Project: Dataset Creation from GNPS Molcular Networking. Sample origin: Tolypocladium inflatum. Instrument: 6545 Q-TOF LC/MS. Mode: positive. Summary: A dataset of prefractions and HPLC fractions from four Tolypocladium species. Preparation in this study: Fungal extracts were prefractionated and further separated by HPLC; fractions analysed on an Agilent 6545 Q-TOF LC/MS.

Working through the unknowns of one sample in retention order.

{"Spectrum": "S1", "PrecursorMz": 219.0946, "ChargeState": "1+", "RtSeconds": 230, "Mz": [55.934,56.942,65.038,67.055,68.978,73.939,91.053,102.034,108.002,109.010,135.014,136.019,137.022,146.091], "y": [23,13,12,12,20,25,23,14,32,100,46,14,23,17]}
Likely 2-piperidin-1-yl-1,3-benzothiazole, c1ccc2sc(N3CCCCC3)nc2c1 (C12H14N2S, [M+H]+). (p = 0.72).
Ranked candidates for C12H14N2S [M+H]+: 2-piperidin-1-yl-1,3-benzothiazole, c1ccc2sc(N3CCCCC3)nc2c1 (72%); something else (28%)
Fragment ions: 135.014: C7H5NS+•; 109.010: C6H5S+; 108.002: C6H4S+•; 102.034: C7H4N+; 67.055: C5H7+; 65.038: C5H5+

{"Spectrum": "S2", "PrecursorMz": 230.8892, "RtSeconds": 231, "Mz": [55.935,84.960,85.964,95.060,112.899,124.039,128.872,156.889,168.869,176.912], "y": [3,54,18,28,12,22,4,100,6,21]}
Reads as inorganic or metal-containing ion. (p = 0.80)

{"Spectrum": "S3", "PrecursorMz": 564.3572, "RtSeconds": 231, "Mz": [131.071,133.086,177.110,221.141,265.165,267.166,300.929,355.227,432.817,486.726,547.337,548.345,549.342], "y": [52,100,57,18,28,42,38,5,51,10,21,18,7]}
Tentatively dodecaethylene glycol, OCCOCCOCCOCCOCCOCCOCCOCCOCCOCCOCCOCCO (C24H50O13, [M+NH4]+).

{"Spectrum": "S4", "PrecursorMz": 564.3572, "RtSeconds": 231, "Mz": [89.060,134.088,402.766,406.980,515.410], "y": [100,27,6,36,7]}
Tentatively dodecaethylene glycol, OCCOCCOCCOCCOCCOCCOCCOCCOCCOCCOCCOCCO (C24H50O13, [M+NH4]+). A better scan would help confirm this. (p = 0.53).
Ranked candidates for C24H50O13 [M+NH4]+: dodecaethylene glycol, OCCOCCOCCOCCOCCOCCOCCOCCOCCOCCOCCOCCO (53%); something else (47%)
Fragment ions: 89.060: C4H9O2+

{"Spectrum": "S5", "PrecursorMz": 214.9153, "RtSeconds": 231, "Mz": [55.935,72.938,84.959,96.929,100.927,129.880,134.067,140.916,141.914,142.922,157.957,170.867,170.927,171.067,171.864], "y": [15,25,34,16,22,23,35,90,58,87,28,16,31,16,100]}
Reads as inorganic or metal-containing ion. (p = 0.65)

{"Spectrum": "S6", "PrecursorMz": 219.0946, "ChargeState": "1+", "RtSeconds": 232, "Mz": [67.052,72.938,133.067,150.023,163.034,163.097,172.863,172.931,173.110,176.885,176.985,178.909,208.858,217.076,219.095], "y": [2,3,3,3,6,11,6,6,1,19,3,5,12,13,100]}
Best ion formula, uncertain: C12H15N2S+. A better scan would help confirm this.

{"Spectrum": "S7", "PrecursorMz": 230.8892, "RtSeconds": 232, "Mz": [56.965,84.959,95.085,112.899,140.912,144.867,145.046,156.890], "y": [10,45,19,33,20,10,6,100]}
Reads as inorganic or metal-containing ion. A better scan would help confirm this. (p = 0.78)

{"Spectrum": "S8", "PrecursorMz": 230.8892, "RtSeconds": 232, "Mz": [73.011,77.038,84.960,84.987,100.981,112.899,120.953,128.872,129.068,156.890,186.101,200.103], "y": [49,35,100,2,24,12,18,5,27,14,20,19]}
Reads as inorganic or metal-containing ion. A better scan would help confirm this. (p = 0.78)

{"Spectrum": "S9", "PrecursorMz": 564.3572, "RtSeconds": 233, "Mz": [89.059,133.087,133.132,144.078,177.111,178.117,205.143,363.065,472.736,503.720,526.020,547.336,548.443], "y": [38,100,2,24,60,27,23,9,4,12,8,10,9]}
Likely dodecaethylene glycol, OCCOCCOCCOCCOCCOCCOCCOCCOCCOCCOCCOCCO (C24H50O13, [M+NH4]+). (p = 0.83).
Ranked candidates for C24H50O13 [M+NH4]+: dodecaethylene glycol, OCCOCCOCCOCCOCCOCCOCCOCCOCCOCCOCCOCCO (83%); something else (17%)
Fragment ions: 205.143: C10H21O4+; 133.087: C6H13O3+; 89.059: C4H9O2+

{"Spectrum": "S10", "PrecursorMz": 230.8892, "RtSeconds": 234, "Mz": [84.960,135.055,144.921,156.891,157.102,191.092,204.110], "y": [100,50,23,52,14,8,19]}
Reads as inorganic or metal-containing ion. A better scan would help confirm this. (p = 0.78)

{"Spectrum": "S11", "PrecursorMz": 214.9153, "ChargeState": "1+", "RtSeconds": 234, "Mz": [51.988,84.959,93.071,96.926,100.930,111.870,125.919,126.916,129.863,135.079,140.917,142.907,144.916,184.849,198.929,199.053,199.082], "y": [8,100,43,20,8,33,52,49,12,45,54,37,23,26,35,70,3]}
Reads as inorganic or metal-containing ion. (p = 0.65)

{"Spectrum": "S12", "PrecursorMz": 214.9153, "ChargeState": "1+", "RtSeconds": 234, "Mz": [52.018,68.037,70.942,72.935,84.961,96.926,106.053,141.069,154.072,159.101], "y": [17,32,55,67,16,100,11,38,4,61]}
Reads as inorganic or metal-containing ion. A better scan would help confirm this. (p = 0.78)

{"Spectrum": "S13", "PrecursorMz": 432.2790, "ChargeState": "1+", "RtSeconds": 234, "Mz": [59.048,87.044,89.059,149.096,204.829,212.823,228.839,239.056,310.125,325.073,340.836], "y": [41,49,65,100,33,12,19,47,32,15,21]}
Likely Nonaethylene glycol, OCCOCCOCCOCCOCCOCCOCCOCCOCCO (C18H38O10, [M+NH4]+). Likely class: Organooxygen compounds. A better scan would help confirm this. (p = 0.76).
Ranked candidates for C18H38O10 [M+NH4]+: Nonaethylene glycol, OCCOCCOCCOCCOCCOCCOCCOCCOCCO (76%); something else (24%)
Fragment ions: 149.096: C10H13O+; 89.059: C4H9O2+; 87.044: C4H7O2+; 59.048: C3H7O+

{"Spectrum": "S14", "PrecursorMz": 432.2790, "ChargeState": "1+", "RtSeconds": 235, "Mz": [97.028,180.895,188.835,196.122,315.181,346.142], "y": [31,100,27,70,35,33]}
Best ion formula, uncertain: C18H42NO10+. A better scan would help confirm this. Some main peaks are unassigned, so the spectrum may be mixed.

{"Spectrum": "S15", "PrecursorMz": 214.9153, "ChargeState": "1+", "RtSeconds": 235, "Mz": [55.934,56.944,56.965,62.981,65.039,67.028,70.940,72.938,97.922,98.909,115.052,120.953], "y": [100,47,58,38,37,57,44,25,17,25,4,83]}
Reads as inorganic or metal-containing ion. (p = 0.65)

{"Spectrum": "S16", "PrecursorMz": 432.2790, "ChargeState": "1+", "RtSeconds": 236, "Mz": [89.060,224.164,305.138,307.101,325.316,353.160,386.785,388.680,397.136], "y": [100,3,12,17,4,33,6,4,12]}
Best ion formula, uncertain: C18H42NO10+. A better scan would help confirm this. (p = 0.69).
Fragment ions: 89.060: C4H9O2+

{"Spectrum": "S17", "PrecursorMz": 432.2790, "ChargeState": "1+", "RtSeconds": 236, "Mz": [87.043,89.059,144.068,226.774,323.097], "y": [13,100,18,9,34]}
Best ion formula, uncertain: C18H42NO10+. A better scan would help confirm this. (p = 0.69).
Fragment ions: 89.059: C4H9O2+; 87.043: C4H7O2+

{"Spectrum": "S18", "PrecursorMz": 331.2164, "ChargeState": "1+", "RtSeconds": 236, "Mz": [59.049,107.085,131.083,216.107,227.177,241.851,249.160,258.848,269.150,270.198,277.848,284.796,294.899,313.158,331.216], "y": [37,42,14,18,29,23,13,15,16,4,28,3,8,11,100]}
Best ion formula, uncertain: C23H27N2+. A better scan would help confirm this. Some main peaks are unassigned, so the spectrum may be mixed.

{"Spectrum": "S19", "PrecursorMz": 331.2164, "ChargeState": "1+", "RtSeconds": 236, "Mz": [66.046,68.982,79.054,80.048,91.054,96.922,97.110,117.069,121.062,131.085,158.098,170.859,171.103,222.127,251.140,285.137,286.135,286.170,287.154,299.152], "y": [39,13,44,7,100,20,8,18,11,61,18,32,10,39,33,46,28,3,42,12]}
C23H27N2+; most likely C23H26N2 as [M+H]+. No structure assigned. A better scan would help confirm this. (p = 0.76).
Ranked candidates for C23H26N2 [M+H]+: Leucomalachite green, CN(C)c1ccc(C(c2ccccc2)c2ccc(N(C)C)cc2)cc1 (36%); something else (64%)
Fragment ions: 287.154: C20H19N2+ (loss of C3H8); 222.127: C16H16N+; 171.103: C12H13N+•; 131.085: C10H11+; 117.069: C9H9+; 91.054: C7H7+; 79.054: C6H7+
